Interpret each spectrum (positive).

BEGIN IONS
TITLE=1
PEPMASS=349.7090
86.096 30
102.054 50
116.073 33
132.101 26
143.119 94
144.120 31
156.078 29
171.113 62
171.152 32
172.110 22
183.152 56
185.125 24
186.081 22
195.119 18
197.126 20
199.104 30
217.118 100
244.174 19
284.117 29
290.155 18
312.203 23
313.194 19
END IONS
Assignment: By mass alone: 102.054 C4H8NO2+, 86.096 C5H12N+. Commonly read as 86.096 (leucine or isoleucine immonium), though other structures fit. RT 148 s.

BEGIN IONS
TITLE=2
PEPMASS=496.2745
110.074 8
116.071 13 C5H10NO2+
171.115 13 C13H15+
183.145 18
211.143 8 C11H19N2O2+
213.163 6 C16H21+
215.139 100 C10H19N2O3+
216.150 6 C13H18N3+
229.153 6 C11H21N2O3+
244.130 7
245.127 11
263.138 10 C14H19N2O3+
266.112 25 C12H16N3O4+
285.177 7 C9H25N4O6+
328.223 18
351.199 38
352.197 6 C16H26N5O4+
379.196 37 C18H27N4O5+
380.203 7
493.274 15
494.279 8
496.271 41 C23H38N5O7+ precursor
END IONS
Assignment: Likely formula C23H37N5O7 ([M+H]+, ion C23H38N5O7+). Likely class: Polypeptides. A better scan would help confirm this. (p = 0.91). RT 172 s.
Structure candidates for C23H37N5O7 [M+H]+, most likely first: CCC(C)C(NC(=O)C1CCCN1C(=O)CNC(=O)C1CCC(=O)N1)C(=O)NC(C(=O)O)C(C)C (in silico) 0.13; CC(C)CC(NC(=O)C1CCCN1C(=O)CNC(=O)C1CCC(=O)N1)C(=O)NC(C(=O)O)C(C)C (in silico) 0.03; something else 0.84

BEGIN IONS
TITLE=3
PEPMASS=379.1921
86.100 24
116.073 28
120.064 52
136.076 27 C8H10NO+
143.119 17 C7H15N2O+
157.095 44
171.112 17
185.093 56
199.109 27
201.122 25
217.084 18
227.104 34
234.111 18
235.145 45 C13H19N2O2+
261.156 15
263.139 100 C14H19N2O3+
264.146 13
282.146 14 C13H20N3O4+
330.162 15
331.163 20
377.189 17
379.194 20 C16H28N4NaO5+ precursor
END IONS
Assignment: Likely formula C16H28N4O5 ([M+Na]+, ion C16H28N4NaO5+). Another ion of the same compound would help confirm this. (p = 0.73). RT 134 s.

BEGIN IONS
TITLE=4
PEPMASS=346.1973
116.075 38
129.104 25 C6H13N2O+
132.105 25
143.120 19
144.102 37 C7H14NO2+
171.114 28 C8H15N2O2+
173.132 19 C13H17+
175.112 24 C12H15O+
185.120 17
187.108 100 C8H15N2O3+
189.124 18 C8H17N2O3+
201.124 82 C9H17N2O3+
215.099 90
216.105 19
228.135 30 C10H18N3O3+
229.118 89 C10H17N2O4+
230.117 25 C14H16NO2+
244.168 41 C11H22N3O3+
247.128 43 C10H19N2O5+
327.204 24
328.185 19 C15H26N3O5+
346.193 83 C15H28N3O6+ precursor
END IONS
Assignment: Likely formula C15H27N3O6 ([M+H]+, ion C15H28N3O6+). A better scan would help confirm this. (p = 0.88). RT 136 s.
Structure candidates for C15H27N3O6 [M+H]+, most likely first: Val-Asp-Leu, CC(C)CC(NC(=O)C(CC(=O)O)NC(=O)C(N)C(C)C)C(=O)O 0.07; Val-Asp-Ile, CCC(C)C(NC(=O)C(CC(=O)O)NC(=O)C(N)C(C)C)C(=O)O 0.06; something else 0.87

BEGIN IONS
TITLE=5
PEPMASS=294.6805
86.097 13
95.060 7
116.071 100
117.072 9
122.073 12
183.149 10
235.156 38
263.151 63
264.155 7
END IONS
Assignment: By mass alone: 86.097 C5H12N+. RT 169 s.

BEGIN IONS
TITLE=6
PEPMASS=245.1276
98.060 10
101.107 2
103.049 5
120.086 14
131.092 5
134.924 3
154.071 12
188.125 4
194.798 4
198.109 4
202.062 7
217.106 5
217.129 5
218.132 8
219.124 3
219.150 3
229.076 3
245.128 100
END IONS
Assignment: Tentative composition C14H17N2O2+. A better scan would help confirm this. RT 165 s.

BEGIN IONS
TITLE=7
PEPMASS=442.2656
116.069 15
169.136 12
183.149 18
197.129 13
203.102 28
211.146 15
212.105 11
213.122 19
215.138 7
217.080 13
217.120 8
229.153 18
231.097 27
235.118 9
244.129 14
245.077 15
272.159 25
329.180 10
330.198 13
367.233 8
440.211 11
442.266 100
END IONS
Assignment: Losses from the precursor: C2H5NO2 to 367.233. By mass alone: 116.069 C5H10NO2+. RT 136 s.

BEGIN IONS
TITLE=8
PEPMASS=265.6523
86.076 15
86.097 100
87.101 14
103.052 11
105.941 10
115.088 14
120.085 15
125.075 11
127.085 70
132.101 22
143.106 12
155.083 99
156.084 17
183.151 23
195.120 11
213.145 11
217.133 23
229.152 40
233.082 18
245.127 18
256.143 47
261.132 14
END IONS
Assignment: Unknown. RT 187 s.

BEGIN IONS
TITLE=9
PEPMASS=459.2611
104.050 6 C7H6N+
169.133 10 C9H17N2O+
171.113 3 C8H15N2O2+
183.149 12 C10H19N2O+
197.093 4
197.129 19 C10H17N2O2+
201.107 5 C9H17N2OS+
211.147 9 C16H19+
215.141 6
229.155 49 C11H21N2O3+
230.153 6 C15H20NO+
231.171 8 C11H23N2O3+
244.163 5 C11H22N3O3+
263.138 16 C14H19N2O3+
326.169 3
328.217 5
342.193 9
343.194 3
360.191 20 C16H30N3O4S+
361.198 5 C20H29N2O2S+
457.267 8
459.264 100 C21H39N4O5S+ precursor
END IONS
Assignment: Tentative composition C21H39N4O5S+. (p = 0.56). RT 168 s.

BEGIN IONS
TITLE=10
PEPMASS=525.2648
116.068 5
130.047 5
169.134 5 C9H17N2O+
173.127 5 C8H17N2O2+
183.148 9 C10H19N2O+
185.092 6 C8H13N2O3+
197.127 5 C10H17N2O2+
211.145 6 C11H19N2O2+
212.137 5
213.121 6
217.116 15
227.068 5
229.117 6
244.087 5
244.129 100 C10H18N3O4+
245.134 20
314.164 20
351.202 6
357.215 9
379.197 5
523.257 13
525.264 37
END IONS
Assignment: Likely formula C23H36N6O8 ([M+H]+, ion C23H37N6O8+). Likely class: Polypeptides. A better scan would help confirm this. (p = 0.82). RT 145 s.

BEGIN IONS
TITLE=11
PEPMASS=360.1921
86.097 7 C5H12N+
106.050 5 C3H8NO3+
116.070 20 C5H10NO2+
120.082 6 C8H10N+
132.101 4 C6H14NO2+
158.118 10 C8H16NO2+
169.077 7 C11H9N2+
189.126 4
217.134 48 C13H17N2O+
218.133 4
228.135 6 C10H18N3O3+
229.108 4
229.156 11 C11H21N2O3+
243.136 5
244.132 4 C15H18NO2+
245.076 4
245.129 86 C14H17N2O2+
246.131 16
247.136 4
263.139 27 C14H19N2O3+
360.192 100 C19H26N3O4+ precursor
END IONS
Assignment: Tentatively Pro-Phe-Pro, O=C(NC(Cc1ccccc1)C(=O)N1CCCC1C(=O)O)C1CCCN1 or a related isomer (C19H25N3O4, [M+H]+). (p = 0.50). RT 141 s.
Structure candidates for C19H25N3O4 [M+H]+, most likely first: Pro-Phe-Pro, O=C(NC(Cc1ccccc1)C(=O)N1CCCC1C(=O)O)C1CCCN1 0.50; Phe-Pro-Pro, NC(Cc1ccccc1)C(=O)N1CCCC1C(=O)N1CCCC1C(=O)O 0.10; something else 0.40

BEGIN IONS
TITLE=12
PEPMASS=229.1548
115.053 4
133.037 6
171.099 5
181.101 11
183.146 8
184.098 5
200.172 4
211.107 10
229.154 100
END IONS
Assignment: Composition C11H21N2O3+; not identified further. A better scan would help confirm this. RT 161 s.

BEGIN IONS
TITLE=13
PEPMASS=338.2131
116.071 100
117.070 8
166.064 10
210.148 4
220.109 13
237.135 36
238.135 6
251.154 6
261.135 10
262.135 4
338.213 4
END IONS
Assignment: By mass alone: 116.071 C5H10NO2+. Ranked ion formulas (unconfirmed): C15H32NO7+, score 0.09. RT 180 s.

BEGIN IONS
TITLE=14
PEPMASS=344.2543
86.097 7 C5H12N+
185.165 41 C10H21N2O+
186.168 5
213.160 100 C11H21N2O2+
214.163 8
229.155 15 C11H21N2O3+
231.170 18 C11H23N2O3+
342.240 19
344.254 23 C17H34N3O4+ precursor
END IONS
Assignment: Tentatively Ile-Val-Leu, CCC(C)C(N)C(=O)NC(C(=O)NC(CC(C)C)C(=O)O)C(C)C or a related isomer (C17H33N3O4, [M+H]+). Likely class: Polypeptides. (p = 0.51). RT 159 s.

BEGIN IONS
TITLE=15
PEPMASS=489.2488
120.081 5 C8H10N+
173.091 6 C7H13N2O3+
213.125 6
229.152 39 C11H21N2O3+
230.157 5
235.144 5 C13H19N2O2+
245.128 100 C14H17N2O2+
246.133 13
263.139 12 C14H19N2O3+
END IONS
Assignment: Tentative composition C28H33N4O4+. (p = 0.56). RT 171 s.

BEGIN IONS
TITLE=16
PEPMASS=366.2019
86.095 17 C5H12N+
104.042 14
116.073 13
120.068 15
129.101 16 C6H13N2O+
166.087 61 C9H12NO2+
167.085 29 C13H11+
169.133 10 C9H17N2O+
173.133 12 C13H17+
201.083 14
201.122 64 C9H17N2O3+
215.140 11 C10H19N2O3+
216.121 14 C10H18NO4+
229.151 11
244.137 12
244.168 22
245.130 11 C14H17N2O2+
247.126 13 C10H19N2O5+
249.131 14
253.115 46
254.149 12 C12H20N3O3+
366.203 100 C18H28N3O5+ precursor
END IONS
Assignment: Tentatively Leu-Ser-Phe, CC(C)CC(N)C(=O)NC(CO)C(=O)NC(Cc1ccccc1)C(=O)O or a related isomer (C18H27N3O5, [M+H]+). Likely class: Polypeptides. A better scan would help confirm this. (p = 0.52). RT 148 s.
Structure candidates for C18H27N3O5 [M+H]+, most likely first: Leu-Ser-Phe, CC(C)CC(N)C(=O)NC(CO)C(=O)NC(Cc1ccccc1)C(=O)O 0.29; Ile-Ser-Phe, CCC(C)C(N)C(=O)NC(CO)C(=O)NC(Cc1ccccc1)C(=O)O 0.09; something else 0.62

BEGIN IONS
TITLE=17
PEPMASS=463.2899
86.098 35
116.072 64
118.066 20 C8H8N+
118.087 96 C5H12NO2+
119.088 29
120.080 39
129.103 32 C6H13N2O+
171.111 18
183.151 25 C10H19N2O+
200.137 19
215.135 19 C8H20N2NaO3+
226.119 29
227.108 25 C15H15O2+
228.168 21
229.108 19
229.156 100
231.176 56 C16H23O+
263.143 41 C19H19O+
264.147 32
339.206 23
460.247 20
461.285 19
END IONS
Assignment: Tentative composition C22H40N4NaO5+. Another ion of the same compound would help confirm this. (p = 0.68). RT 180 s.

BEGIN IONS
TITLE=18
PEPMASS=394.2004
93.073 5
110.071 9 C5H8N3+
116.071 34 C5H10NO2+
120.083 20
134.076 5
141.106 5
156.120 5
162.089 7
166.088 15 C9H12NO2+
171.112 7 C8H15N2O2+
183.151 6
187.112 5 C13H15O+
195.123 5 C8H19O5+
201.123 100 C9H17N2O3+
202.093 6
202.125 9
226.121 7 C15H16NO+
229.122 59 C15H17O2+
230.121 13
235.107 6 C12H15N2O3+
263.098 12
394.196 21 C19H28N3O6+ precursor
END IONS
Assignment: Likely formula C19H27N3O6 ([M+H]+, ion C19H28N3O6+). A better scan would help confirm this. (p = 0.73). RT 169 s.
Structure candidates for C19H27N3O6 [M+H]+, most likely first: Asp-Leu-Phe, CC(C)CC(NC(=O)C(N)CC(=O)O)C(=O)NC(Cc1ccccc1)C(=O)O 0.07; Glu-Val-Phe, CC(C)C(NC(=O)C(N)CCC(=O)O)C(=O)NC(Cc1ccccc1)C(=O)O 0.07; Asp-Ile-Phe, CCC(C)C(NC(=O)C(N)CC(=O)O)C(=O)NC(Cc1ccccc1)C(=O)O 0.05; something else 0.81

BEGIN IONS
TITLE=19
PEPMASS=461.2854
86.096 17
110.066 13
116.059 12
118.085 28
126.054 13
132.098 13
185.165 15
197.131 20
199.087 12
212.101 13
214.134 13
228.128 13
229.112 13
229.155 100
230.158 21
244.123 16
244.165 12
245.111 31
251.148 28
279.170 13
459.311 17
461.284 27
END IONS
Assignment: By mass alone: 118.085 C5H12NO2+, 86.096 C5H12N+. Commonly read as 86.096 (leucine or isoleucine immonium), though other structures fit. RT 192 s.

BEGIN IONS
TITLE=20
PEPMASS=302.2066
86.095 26 C5H12N+
87.101 4
120.080 5 C8H10N+
132.101 32 C6H14NO2+
143.117 61 C7H15N2O+
144.121 6
155.081 4 C7H11N2O2+
159.077 4 C6H11N2O3+
171.112 100 C8H15N2O2+
172.122 5
189.124 18 C8H17N2O3+
283.104 4
300.134 5
302.207 55 C14H28N3O4+ precursor
END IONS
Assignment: Likely formula C14H27N3O4 ([M+H]+, ion C14H28N3O4+). (p = 0.71). RT 151 s.
Structure candidates for C14H27N3O4 [M+H]+, most likely first: CC(C)CC(N)C(=O)NCC(=O)NC(CC(C)C)C(=O)O 0.07; Gly-Leu-Leu, CC(C)CC(NC(=O)C(CC(C)C)NC(=O)CN)C(=O)O 0.06; Gly-Leu-Ile, CCC(C)C(NC(=O)C(CC(C)C)NC(=O)CN)C(=O)O 0.06; Gly-Ile-Leu, CCC(C)C(NC(=O)CN)C(=O)NC(CC(C)C)C(=O)O 0.04; Ala-Val-Leu, CC(C)CC(NC(=O)C(NC(=O)C(C)N)C(C)C)C(=O)O 0.03; something else 0.74

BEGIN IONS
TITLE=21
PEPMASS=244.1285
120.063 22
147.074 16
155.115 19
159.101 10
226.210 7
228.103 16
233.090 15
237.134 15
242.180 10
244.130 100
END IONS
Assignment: Tentative composition C10H18N3O4+. A better scan would help confirm this. RT 155 s.

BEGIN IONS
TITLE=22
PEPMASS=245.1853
84.046 5 C4H6NO+
86.097 36 C5H12N+
87.100 3
116.075 3
118.092 2
125.853 2
131.039 2
132.089 4
132.098 5
167.116 2 C9H15N2O+
175.131 2 C9H19O3+
183.155 2
186.098 3
191.115 2
197.096 3
197.124 2
198.126 8
199.172 5
200.135 2
228.098 4
229.099 2
245.185 100 C12H25N2O3+ precursor
END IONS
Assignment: Likely formula C12H24N2O3 ([M+H]+, ion C12H25N2O3+). Likely class: Carboxylic acids and derivatives. (p = 0.88). RT 136 s.
Structure candidates for C12H24N2O3 [M+H]+, most likely first: Leucylleucine, CC(C)CC(N)C(=O)NC(CC(C)C)C(=O)O 0.07; H-Leu-Ile-OH, CCC(C)C(NC(=O)C(N)CC(C)C)C(=O)O 0.05; 2-[[(2S)-2-amino-4-methylpentanoyl]amino]hexanoic acid, CCCCC(NC(=O)C(N)CC(C)C)C(=O)O 0.04; something else 0.84

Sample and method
Organism: Staphylococcus epidermidis
Mass spectrometer: maXis
This injection: extract: methanol; material: bacterial culture supernatant extract; setting: healthy human skin isolate; medium: Tryptic Soy Broth
Dataset: Staphylococcus healthy skin isolates
Accession: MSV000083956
